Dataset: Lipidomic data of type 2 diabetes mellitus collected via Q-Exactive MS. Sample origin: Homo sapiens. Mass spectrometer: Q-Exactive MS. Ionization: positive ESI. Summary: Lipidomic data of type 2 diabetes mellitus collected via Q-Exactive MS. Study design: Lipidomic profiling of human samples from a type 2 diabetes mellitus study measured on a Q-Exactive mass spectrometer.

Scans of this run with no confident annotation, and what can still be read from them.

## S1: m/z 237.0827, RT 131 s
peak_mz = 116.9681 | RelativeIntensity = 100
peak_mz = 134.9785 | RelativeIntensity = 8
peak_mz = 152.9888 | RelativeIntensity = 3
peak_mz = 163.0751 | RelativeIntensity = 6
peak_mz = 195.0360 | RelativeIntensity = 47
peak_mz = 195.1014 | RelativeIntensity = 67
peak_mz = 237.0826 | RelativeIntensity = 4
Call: Probably not a sample metabolite as such: calcium adduct ion, CaC8H21O3S+.

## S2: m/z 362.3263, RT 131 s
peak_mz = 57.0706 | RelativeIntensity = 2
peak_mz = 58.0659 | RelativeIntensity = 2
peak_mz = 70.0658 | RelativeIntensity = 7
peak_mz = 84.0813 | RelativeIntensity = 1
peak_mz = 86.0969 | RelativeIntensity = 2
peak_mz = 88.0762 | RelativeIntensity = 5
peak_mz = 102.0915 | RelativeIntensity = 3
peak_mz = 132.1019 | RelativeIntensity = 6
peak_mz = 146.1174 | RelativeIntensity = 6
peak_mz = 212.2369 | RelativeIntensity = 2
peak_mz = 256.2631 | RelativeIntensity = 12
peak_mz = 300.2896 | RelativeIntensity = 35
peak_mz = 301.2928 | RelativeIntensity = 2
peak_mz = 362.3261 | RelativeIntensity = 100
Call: Composition C20H44NO4+; not identified further.

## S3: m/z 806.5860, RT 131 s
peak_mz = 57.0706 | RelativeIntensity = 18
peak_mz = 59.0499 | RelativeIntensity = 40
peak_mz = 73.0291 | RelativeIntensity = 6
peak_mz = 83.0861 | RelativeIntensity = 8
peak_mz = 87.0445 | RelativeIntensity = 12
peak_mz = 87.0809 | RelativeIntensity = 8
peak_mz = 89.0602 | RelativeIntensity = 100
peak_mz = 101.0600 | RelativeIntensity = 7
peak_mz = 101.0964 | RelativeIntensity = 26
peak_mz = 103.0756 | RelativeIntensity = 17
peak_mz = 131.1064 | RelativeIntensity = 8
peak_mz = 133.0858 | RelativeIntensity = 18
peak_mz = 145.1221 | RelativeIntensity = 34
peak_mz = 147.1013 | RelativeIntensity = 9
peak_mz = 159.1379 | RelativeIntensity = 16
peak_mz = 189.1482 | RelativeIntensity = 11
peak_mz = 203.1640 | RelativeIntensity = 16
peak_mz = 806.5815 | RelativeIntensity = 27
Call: C39H84NO15+; most likely C39H80O15 as [M+NH4]+. No structure assigned.
Assigned peaks: 57.0706 C4H9+; 59.0499 C3H7O+; 73.0291 C3H5O2+; 83.0861 C6H11+; 87.0445 C4H7O2+; 87.0809 C5H11O+; 89.0602 C4H9O2+; 101.0600 C5H9O2+; 101.0964 C6H13O+; 103.0756 C5H11O2+; 131.1064 C7H15O2+; 133.0858 C6H13O3+; 145.1221 C8H17O2+; 147.1013 C7H15O3+; 159.1379 C9H19O2+; 189.1482 C10H21O3+; 203.1640 C11H23O3+; 806.5815 C39H84NO15+ precursor

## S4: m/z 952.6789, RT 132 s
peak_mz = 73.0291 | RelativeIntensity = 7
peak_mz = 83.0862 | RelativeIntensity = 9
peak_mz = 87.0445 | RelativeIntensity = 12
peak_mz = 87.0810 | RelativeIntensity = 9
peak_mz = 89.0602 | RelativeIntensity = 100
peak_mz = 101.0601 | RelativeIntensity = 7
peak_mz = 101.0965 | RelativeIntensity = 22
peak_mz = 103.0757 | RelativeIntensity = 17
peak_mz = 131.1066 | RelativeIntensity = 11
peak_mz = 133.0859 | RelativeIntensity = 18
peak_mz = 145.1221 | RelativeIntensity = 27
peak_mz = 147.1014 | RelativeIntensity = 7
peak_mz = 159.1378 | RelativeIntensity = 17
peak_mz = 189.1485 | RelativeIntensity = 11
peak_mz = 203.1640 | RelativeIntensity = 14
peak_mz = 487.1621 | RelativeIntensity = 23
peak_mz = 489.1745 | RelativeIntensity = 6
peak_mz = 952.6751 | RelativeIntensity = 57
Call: Low-mass fragments fit 133.0859 C6H13O3+, 131.1066 C7H15O2+, 103.0757 C5H11O2+, 101.0965 C6H13O+, 101.0601 C5H9O2+, 89.0602 C4H9O2+, 87.0810 C5H11O+, 87.0445 C4H7O2+, 83.0862 C6H11+. Often a marker: 133.0859 (polyethylene glycol unit), 89.0602 (polyethylene glycol unit); isomers are possible.

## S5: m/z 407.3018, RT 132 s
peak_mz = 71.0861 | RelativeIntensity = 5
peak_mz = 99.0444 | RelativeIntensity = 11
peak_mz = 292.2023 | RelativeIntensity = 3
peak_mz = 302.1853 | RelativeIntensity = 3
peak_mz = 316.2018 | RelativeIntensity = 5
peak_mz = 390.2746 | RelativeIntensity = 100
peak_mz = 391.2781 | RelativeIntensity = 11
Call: C22H39N4O3+; most likely C22H35N3O3 as [M+NH4]+. No structure assigned.

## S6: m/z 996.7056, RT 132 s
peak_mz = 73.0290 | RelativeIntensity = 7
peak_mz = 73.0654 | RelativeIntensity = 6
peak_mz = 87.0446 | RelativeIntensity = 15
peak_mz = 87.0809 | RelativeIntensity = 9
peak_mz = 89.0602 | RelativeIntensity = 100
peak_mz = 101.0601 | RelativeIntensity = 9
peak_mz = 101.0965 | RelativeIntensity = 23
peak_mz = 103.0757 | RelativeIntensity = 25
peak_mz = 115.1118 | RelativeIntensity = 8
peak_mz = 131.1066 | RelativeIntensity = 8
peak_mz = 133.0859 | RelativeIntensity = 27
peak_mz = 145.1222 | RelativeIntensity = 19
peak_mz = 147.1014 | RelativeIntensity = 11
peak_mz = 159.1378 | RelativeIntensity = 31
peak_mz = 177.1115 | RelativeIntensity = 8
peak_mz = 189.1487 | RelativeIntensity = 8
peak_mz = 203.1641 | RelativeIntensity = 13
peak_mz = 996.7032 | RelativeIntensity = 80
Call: Low-mass fragments fit 133.0859 C6H13O3+, 131.1066 C7H15O2+, 115.1118 C7H15O+, 103.0757 C5H11O2+, 101.0965 C6H13O+, 101.0601 C5H9O2+, 89.0602 C4H9O2+, 87.0809 C5H11O+, 87.0446 C4H7O2+, 73.0654 C4H9O+, 73.0290 C3H5O2+. Often a marker: 133.0859 (polyethylene glycol unit), 89.0602 (polyethylene glycol unit); isomers are possible.

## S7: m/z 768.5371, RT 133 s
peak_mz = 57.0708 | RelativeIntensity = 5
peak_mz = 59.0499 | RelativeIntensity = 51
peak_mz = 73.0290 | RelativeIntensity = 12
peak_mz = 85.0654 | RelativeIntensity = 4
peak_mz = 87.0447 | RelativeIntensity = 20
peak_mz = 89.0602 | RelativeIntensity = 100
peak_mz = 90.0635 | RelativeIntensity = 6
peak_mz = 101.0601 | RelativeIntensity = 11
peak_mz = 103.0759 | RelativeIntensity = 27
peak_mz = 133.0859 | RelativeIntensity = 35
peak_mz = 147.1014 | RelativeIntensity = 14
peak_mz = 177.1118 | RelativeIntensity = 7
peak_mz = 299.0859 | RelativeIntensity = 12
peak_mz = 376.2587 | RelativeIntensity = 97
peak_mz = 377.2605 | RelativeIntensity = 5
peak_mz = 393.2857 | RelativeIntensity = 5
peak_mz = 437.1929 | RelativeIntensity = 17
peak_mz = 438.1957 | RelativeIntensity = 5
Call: Tentatively CC(C)(C)C(=O)Nc1cc(NC(=O)C(C)(C)C)cc(NC(=O)C(C)(C)C)c1 (C21H33N3O3, [2M+NH4]+). Class: Benzene and substituted derivatives. This ion alone may not settle the call.
Assigned peaks: 57.0708 C4H9+; 59.0499 C3H7O+; 73.0290 C3H5O2+; 85.0654 C5H9O+; 87.0447 C4H7O2+; 101.0601 C5H9O2+; 103.0759 C5H11O2+; 147.1014 C7H15O3+

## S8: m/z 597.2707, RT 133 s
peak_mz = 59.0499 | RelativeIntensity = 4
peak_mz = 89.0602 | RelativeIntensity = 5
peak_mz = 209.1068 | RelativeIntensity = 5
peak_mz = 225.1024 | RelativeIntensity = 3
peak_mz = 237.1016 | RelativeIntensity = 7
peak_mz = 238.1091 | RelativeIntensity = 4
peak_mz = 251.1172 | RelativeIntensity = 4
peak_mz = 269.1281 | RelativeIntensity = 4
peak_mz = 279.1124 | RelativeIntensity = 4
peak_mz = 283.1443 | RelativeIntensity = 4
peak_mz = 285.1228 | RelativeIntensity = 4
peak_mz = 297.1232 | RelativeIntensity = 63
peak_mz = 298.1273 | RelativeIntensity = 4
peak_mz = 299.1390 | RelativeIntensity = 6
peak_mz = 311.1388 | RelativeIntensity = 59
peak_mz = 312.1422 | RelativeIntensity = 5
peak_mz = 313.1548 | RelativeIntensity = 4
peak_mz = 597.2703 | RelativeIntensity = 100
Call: Tentative composition C34H37N4O6+.

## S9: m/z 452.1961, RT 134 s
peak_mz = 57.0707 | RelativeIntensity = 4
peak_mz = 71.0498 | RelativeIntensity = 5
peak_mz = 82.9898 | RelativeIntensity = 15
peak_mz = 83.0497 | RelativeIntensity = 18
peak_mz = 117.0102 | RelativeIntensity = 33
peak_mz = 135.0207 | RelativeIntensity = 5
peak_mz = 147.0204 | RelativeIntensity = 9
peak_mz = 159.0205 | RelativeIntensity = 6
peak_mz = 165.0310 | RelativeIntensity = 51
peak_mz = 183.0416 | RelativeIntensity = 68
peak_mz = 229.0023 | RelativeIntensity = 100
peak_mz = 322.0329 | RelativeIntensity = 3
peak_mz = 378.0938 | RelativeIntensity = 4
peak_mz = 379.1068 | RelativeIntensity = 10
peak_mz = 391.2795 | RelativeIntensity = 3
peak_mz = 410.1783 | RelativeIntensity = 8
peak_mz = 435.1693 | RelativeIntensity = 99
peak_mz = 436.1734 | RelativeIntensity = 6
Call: C19H36NO7P2+; most likely C19H32O7P2 as [M+NH4]+. No structure assigned.
Possible structures for C19H32O7P2 [M+NH4]+ (probability): CC(C)(C)c1ccc(OP2OCC(CO)(COP(O)O)CO2)c(C(C)(C)C)c1 (in silico), p=19%; not listed, p=81%
Assigned peaks: 71.0498 C4H7O+; 82.9898 H4O3P+; 83.0497 C5H7O+; 135.0207 C4H8O3P+; 147.0204 C5H8O3P+; 159.0205 C6H8O3P+; 165.0310 C5H10O4P+; 229.0023 C5H11O6P2+

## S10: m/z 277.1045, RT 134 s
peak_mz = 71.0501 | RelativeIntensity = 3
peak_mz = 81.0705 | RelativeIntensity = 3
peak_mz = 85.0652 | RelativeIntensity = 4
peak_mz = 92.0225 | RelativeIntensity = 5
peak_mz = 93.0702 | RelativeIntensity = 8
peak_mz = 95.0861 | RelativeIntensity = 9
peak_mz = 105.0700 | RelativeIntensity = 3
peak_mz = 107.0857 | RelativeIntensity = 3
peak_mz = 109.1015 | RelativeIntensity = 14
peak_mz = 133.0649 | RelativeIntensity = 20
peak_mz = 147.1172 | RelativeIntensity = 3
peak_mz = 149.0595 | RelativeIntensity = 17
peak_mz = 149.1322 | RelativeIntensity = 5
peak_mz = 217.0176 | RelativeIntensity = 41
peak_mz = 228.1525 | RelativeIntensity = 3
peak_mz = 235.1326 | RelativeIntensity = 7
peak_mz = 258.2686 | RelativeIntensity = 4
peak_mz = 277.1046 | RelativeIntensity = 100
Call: Tentative composition C10H22KO6+. This ion alone may not settle the call.

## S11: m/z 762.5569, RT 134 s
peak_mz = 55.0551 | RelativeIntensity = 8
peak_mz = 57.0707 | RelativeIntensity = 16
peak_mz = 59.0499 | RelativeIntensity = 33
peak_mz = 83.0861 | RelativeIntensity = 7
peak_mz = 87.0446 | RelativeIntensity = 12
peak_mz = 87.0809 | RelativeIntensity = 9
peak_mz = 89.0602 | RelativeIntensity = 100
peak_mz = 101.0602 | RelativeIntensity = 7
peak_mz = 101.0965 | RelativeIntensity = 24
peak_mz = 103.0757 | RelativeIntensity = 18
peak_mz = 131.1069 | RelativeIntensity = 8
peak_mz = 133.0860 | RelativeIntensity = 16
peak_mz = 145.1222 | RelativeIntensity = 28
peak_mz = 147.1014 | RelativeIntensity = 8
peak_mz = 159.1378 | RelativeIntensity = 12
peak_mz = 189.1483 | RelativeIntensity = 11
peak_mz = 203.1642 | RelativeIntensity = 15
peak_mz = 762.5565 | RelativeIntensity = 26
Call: Tentative composition C37H80NO14+. Class: Organooxygen compounds.
Assigned peaks: 55.0551 C4H7+; 57.0707 C4H9+; 59.0499 C3H7O+; 83.0861 C6H11+; 87.0446 C4H7O2+; 87.0809 C5H11O+; 89.0602 C4H9O2+; 101.0602 C5H9O2+; 101.0965 C6H13O+; 103.0757 C5H11O2+; 131.1069 C7H15O2+; 133.0860 C6H13O3+; 145.1222 C8H17O2+; 147.1014 C7H15O3+; 159.1378 C9H19O2+; 189.1483 C10H21O3+; 203.1642 C11H23O3+; 762.5565 C37H80NO14+ precursor

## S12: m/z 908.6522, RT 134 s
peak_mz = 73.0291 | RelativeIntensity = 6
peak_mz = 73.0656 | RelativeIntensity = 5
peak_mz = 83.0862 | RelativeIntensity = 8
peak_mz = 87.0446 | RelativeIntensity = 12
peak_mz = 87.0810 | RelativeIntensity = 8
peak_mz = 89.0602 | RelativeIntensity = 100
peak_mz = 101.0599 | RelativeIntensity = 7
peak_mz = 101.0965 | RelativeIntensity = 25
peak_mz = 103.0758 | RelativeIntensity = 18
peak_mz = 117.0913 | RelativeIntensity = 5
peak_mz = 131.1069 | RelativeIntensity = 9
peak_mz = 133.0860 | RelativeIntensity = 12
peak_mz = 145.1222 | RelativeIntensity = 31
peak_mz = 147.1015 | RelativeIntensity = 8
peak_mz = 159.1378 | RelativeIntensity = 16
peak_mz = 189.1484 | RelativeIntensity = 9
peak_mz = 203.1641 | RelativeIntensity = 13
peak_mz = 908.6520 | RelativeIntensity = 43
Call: Low-mass fragments fit 133.0860 C6H13O3+, 131.1069 C7H15O2+, 117.0913 C6H13O2+, 103.0758 C5H11O2+, 101.0965 C6H13O+, 101.0599 C5H9O2+, 89.0602 C4H9O2+, 87.0810 C5H11O+, 87.0446 C4H7O2+, 83.0862 C6H11+, 73.0291 C3H5O2+. Often a marker: 89.0602 (polyethylene glycol unit); isomers are possible.

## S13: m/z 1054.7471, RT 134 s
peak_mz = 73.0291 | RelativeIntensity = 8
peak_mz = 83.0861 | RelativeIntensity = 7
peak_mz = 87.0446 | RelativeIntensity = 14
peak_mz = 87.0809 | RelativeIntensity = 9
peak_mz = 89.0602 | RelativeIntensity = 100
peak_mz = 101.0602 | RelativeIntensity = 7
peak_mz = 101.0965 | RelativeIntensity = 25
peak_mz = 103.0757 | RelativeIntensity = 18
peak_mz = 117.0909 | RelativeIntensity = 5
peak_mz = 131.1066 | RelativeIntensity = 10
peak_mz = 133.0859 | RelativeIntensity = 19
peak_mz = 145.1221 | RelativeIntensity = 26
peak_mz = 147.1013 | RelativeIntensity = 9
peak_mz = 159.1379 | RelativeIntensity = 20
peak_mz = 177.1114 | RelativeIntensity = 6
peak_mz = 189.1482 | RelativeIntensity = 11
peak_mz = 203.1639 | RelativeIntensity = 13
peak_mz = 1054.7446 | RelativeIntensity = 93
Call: Low-mass fragments fit 133.0859 C6H13O3+, 131.1066 C7H15O2+, 117.0909 C6H13O2+, 103.0757 C5H11O2+, 101.0965 C6H13O+, 101.0602 C5H9O2+, 89.0602 C4H9O2+, 87.0809 C5H11O+, 87.0446 C4H7O2+, 83.0861 C6H11+, 73.0291 C3H5O2+. Often a marker: 133.0859 (polyethylene glycol unit), 89.0602 (polyethylene glycol unit); isomers are possible.

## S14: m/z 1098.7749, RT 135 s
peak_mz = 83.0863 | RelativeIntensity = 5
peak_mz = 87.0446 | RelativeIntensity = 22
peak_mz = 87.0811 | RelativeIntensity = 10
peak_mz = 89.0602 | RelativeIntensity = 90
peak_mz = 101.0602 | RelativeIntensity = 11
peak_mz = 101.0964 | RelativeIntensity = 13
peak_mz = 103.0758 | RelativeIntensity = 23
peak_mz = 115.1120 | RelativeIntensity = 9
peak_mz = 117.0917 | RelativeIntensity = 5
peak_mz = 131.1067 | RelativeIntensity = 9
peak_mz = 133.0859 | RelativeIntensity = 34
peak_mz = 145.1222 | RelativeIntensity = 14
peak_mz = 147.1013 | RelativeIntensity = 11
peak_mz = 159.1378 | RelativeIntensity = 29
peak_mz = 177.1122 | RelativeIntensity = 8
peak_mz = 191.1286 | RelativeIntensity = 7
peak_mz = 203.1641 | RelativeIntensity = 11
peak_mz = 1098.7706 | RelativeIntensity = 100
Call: Tentative composition C53H112NO21+.
Assigned peaks: 83.0863 C6H11+; 87.0446 C4H7O2+; 87.0811 C5H11O+; 89.0602 C4H9O2+; 101.0602 C5H9O2+; 101.0964 C6H13O+; 103.0758 C5H11O2+; 115.1120 C7H15O+; 117.0917 C6H13O2+; 131.1067 C7H15O2+; 133.0859 C6H13O3+; 145.1222 C8H17O2+; 147.1013 C7H15O3+; 159.1378 C9H19O2+; 177.1122 C8H17O4+; 191.1286 C9H19O4+; 203.1641 C11H23O3+; 1098.7706 C53H112NO21+ precursor

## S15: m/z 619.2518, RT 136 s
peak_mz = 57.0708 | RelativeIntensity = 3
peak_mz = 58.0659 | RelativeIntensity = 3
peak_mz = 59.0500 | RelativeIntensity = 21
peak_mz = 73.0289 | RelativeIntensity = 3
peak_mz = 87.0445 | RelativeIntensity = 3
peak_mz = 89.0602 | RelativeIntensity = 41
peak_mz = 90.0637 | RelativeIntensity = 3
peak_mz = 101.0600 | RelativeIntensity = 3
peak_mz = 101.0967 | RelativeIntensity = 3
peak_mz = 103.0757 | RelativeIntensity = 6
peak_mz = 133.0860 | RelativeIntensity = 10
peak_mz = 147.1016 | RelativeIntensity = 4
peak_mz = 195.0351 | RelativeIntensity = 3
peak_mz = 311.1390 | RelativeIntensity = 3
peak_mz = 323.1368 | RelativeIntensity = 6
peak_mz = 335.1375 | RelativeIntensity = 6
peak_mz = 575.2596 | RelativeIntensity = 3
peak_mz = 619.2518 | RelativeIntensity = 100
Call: C34H36N4NaO6+; most likely C34H36N4O6 as [M+Na]+. No structure assigned. This ion alone may not settle the call.
Assigned peaks: 57.0708 C4H9+; 58.0659 C3H8N+; 59.0500 C3H7O+; 73.0289 C3H5O2+; 87.0445 C4H7O2+; 101.0600 C5H9O2+; 101.0967 C6H13O+; 103.0757 C5H11O2+; 147.1016 C7H15O3+; 311.1390 C18H19N2O3+; 335.1375 C18H20N2NaO3+; 619.2518 C34H36N4NaO6+ precursor

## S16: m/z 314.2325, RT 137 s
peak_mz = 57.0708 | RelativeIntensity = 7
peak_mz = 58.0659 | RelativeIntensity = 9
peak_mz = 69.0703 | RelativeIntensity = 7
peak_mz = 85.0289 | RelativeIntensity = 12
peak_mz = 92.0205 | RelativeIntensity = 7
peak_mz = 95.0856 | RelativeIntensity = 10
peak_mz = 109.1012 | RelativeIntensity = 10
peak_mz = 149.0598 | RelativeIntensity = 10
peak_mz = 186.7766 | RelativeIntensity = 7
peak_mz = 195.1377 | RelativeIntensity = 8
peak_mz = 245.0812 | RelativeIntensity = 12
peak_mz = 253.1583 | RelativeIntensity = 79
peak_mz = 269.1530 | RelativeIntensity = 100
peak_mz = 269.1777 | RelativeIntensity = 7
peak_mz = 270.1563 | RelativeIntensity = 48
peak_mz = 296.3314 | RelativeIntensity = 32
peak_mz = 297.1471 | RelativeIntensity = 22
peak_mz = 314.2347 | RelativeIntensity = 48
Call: Tentative composition C17H32NO4+. A better scan would help confirm this. Much of the strong signal is not assigned to this ion.

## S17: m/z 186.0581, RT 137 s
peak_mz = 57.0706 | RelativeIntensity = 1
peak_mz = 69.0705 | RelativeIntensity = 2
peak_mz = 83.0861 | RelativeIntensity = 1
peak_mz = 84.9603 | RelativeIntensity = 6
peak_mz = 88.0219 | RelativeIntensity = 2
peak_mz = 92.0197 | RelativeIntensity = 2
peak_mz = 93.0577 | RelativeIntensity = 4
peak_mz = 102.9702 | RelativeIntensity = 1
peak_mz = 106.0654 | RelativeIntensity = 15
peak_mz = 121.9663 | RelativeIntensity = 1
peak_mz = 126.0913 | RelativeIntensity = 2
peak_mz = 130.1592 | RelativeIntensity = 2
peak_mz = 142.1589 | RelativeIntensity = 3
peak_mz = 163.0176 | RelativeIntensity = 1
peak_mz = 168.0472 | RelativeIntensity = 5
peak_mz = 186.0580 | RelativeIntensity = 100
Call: Tentative composition C8H12NO2S+.
Assigned peaks: 69.0705 C5H9+; 83.0861 C6H11+; 88.0219 C3H6NS+ (loss of C5H6O2); 93.0577 C6H7N+•; 106.0654 C7H8N+ (loss of CH4O2S); 126.0913 C7H12NO+ (loss of COS); 186.0580 C8H12NO2S+ precursor

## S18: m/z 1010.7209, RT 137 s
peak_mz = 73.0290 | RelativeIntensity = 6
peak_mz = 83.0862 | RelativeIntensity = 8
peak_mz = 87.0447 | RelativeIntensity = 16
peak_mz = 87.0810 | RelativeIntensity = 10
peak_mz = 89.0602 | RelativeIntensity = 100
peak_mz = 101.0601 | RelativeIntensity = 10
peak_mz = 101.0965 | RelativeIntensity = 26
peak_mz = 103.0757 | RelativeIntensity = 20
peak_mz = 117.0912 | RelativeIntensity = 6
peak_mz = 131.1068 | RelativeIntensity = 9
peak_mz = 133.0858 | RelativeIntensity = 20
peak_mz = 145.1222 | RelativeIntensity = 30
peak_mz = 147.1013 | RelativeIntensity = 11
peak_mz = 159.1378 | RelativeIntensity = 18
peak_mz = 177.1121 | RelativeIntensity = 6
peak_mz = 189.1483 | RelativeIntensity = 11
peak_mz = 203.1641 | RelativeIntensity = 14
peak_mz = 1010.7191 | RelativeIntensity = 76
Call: Low-mass fragments fit 133.0858 C6H13O3+, 131.1068 C7H15O2+, 117.0912 C6H13O2+, 103.0757 C5H11O2+, 101.0965 C6H13O+, 101.0601 C5H9O2+, 89.0602 C4H9O2+, 87.0810 C5H11O+, 87.0447 C4H7O2+, 83.0862 C6H11+, 73.0290 C3H5O2+. Often a marker: 133.0858 (polyethylene glycol unit), 89.0602 (polyethylene glycol unit); isomers are possible.

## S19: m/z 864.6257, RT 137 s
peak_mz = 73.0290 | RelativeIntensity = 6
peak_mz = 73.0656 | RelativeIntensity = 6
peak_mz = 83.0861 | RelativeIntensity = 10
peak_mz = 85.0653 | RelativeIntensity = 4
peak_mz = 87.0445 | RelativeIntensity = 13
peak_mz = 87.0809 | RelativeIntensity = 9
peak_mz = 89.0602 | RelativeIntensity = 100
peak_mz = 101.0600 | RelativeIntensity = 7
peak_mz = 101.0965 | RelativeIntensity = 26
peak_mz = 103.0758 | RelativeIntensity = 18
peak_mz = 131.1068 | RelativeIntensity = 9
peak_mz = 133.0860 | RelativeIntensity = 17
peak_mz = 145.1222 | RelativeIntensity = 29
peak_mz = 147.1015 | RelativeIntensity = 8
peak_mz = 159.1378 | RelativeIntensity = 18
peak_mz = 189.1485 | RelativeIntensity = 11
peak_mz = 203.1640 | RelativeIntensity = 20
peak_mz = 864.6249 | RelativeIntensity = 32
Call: Low-mass fragments fit 133.0860 C6H13O3+, 131.1068 C7H15O2+, 103.0758 C5H11O2+, 101.0965 C6H13O+, 101.0600 C5H9O2+, 89.0602 C4H9O2+, 87.0809 C5H11O+, 87.0445 C4H7O2+, 83.0861 C6H11+, 73.0290 C3H5O2+. Often a marker: 133.0860 (polyethylene glycol unit), 89.0602 (polyethylene glycol unit); isomers are possible.

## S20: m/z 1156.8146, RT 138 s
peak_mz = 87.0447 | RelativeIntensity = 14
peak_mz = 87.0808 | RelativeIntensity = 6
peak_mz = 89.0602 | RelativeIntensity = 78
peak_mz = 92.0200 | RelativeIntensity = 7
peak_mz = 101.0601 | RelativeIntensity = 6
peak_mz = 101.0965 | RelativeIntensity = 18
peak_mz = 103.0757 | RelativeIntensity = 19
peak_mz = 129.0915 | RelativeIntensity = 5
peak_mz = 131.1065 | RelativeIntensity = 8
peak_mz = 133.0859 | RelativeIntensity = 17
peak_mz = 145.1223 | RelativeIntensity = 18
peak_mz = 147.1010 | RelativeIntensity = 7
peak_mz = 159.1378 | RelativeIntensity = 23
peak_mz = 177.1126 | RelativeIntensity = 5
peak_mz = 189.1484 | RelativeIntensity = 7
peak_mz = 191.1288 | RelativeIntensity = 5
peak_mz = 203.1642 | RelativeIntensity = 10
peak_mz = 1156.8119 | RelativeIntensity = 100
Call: Low-mass fragments fit 145.1223 C8H17O2+, 133.0859 C6H13O3+, 129.0915 C7H13O2+, 103.0757 C5H11O2+, 101.0965 C6H13O+, 101.0601 C5H9O2+, 89.0602 C4H9O2+, 87.0808 C5H11O+, 87.0447 C4H7O2+. Often a marker: 133.0859 (polyethylene glycol unit), 89.0602 (polyethylene glycol unit); isomers are possible.

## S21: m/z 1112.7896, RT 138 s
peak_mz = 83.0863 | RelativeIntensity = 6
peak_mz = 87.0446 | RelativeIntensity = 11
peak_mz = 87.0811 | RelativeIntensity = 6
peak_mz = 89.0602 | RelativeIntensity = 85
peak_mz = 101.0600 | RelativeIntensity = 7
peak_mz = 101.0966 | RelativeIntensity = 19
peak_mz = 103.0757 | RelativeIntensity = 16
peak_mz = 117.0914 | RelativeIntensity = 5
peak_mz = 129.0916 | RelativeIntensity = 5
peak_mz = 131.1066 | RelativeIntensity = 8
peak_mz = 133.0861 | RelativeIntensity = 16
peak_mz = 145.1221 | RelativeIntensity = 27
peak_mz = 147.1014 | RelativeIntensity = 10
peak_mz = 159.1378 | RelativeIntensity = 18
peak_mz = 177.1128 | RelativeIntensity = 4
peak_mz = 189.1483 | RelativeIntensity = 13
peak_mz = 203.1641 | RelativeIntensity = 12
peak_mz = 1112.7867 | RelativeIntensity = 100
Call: Low-mass fragments fit 133.0861 C6H13O3+, 131.1066 C7H15O2+, 129.0916 C7H13O2+, 117.0914 C6H13O2+, 103.0757 C5H11O2+, 101.0966 C6H13O+, 101.0600 C5H9O2+, 89.0602 C4H9O2+, 87.0811 C5H11O+, 87.0446 C4H7O2+. Often a marker: 133.0861 (polyethylene glycol unit), 89.0602 (polyethylene glycol unit); isomers are possible.

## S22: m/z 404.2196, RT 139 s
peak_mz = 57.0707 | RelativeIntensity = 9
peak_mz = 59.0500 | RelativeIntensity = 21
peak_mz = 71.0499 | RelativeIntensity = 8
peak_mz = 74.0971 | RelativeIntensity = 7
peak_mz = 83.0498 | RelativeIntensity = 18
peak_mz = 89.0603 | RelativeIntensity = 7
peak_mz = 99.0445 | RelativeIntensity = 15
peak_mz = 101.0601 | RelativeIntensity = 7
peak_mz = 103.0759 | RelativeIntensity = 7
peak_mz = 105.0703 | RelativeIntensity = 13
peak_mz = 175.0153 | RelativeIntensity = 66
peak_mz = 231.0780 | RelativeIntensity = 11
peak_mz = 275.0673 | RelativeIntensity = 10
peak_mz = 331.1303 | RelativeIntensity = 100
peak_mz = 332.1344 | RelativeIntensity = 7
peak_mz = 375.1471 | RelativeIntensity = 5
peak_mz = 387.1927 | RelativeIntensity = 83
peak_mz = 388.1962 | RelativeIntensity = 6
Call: Likely metal adduct ion.

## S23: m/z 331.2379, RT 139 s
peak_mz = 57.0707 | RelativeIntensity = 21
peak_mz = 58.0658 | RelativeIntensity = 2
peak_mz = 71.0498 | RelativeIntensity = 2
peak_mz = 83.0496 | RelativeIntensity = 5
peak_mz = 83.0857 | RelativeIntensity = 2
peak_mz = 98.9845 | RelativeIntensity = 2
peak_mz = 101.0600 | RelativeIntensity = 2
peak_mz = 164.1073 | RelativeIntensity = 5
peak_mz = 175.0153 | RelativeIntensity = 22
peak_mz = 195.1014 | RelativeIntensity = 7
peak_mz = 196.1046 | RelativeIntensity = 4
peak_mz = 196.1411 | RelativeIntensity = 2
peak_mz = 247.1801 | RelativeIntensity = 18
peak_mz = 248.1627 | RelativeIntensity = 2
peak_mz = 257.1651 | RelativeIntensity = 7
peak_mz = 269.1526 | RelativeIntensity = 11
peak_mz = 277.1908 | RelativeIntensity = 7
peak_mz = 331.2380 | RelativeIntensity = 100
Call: C20H31N2O2+; most likely C20H30N2O2 as [M+H]+. No structure assigned.

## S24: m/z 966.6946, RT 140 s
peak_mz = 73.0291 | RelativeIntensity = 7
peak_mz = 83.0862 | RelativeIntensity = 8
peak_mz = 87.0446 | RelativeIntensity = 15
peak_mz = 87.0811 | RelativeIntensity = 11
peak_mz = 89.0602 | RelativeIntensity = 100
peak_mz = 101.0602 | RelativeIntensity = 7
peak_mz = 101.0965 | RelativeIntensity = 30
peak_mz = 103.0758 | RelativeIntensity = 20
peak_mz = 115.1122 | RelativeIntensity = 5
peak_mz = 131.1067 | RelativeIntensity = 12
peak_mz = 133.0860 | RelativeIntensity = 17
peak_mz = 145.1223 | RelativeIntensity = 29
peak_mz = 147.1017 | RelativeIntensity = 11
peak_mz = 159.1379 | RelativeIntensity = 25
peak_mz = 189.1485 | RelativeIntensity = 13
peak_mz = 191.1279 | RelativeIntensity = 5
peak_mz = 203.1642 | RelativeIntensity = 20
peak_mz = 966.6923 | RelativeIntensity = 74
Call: Tentative composition C47H100NO18+. This spectrum alone may not be enough to confirm it.
Possible structures for C47H96O18 [M+NH4]+ (probability): CCCCCCCCCCCCCOCCOCCOCCOCCOCCOCCOCCOCCOCCOCCOCCOCCOCCOCCOCCOCCOCCO, p=13%; CC(C)CCCCCCCCCCOCCOCCOCCOCCOCCOCCOCCOCCOCCOCCOCCOCCOCCOCCOCCOCCOCCO, p=5%; not listed, p=82%
Assigned peaks: 73.0291 C3H5O2+; 83.0862 C6H11+; 87.0446 C4H7O2+; 87.0811 C5H11O+; 89.0602 C4H9O2+; 101.0602 C5H9O2+; 101.0965 C6H13O+; 103.0758 C5H11O2+; 115.1122 C7H15O+; 131.1067 C7H15O2+; 133.0860 C6H13O3+; 145.1223 C8H17O2+; 147.1017 C7H15O3+; 159.1379 C9H19O2+; 189.1485 C10H21O3+; 191.1279 C9H19O4+; 203.1642 C11H23O3+; 966.6923 C47H100NO18+ precursor

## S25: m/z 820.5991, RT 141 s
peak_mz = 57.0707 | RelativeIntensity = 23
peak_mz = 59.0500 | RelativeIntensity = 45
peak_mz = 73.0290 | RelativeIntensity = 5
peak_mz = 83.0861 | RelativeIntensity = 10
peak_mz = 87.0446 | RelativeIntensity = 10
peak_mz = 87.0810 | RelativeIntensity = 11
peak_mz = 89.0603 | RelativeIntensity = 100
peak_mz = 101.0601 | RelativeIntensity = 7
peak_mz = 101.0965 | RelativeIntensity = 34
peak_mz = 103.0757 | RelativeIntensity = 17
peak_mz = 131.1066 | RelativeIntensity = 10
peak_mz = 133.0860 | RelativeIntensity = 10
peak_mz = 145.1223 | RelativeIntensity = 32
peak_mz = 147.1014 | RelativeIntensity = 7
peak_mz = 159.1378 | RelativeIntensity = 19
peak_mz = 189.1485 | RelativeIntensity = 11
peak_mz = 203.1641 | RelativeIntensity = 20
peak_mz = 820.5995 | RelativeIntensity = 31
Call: Tentative composition C40H86NO15+.
Assigned peaks: 57.0707 C4H9+; 59.0500 C3H7O+; 73.0290 C3H5O2+; 83.0861 C6H11+; 87.0446 C4H7O2+; 87.0810 C5H11O+; 89.0603 C4H9O2+; 101.0601 C5H9O2+; 101.0965 C6H13O+; 103.0757 C5H11O2+; 131.1066 C7H15O2+; 133.0860 C6H13O3+; 145.1223 C8H17O2+; 147.1014 C7H15O3+; 159.1378 C9H19O2+; 189.1485 C10H21O3+; 203.1641 C11H23O3+; 820.5995 C40H86NO15+ precursor
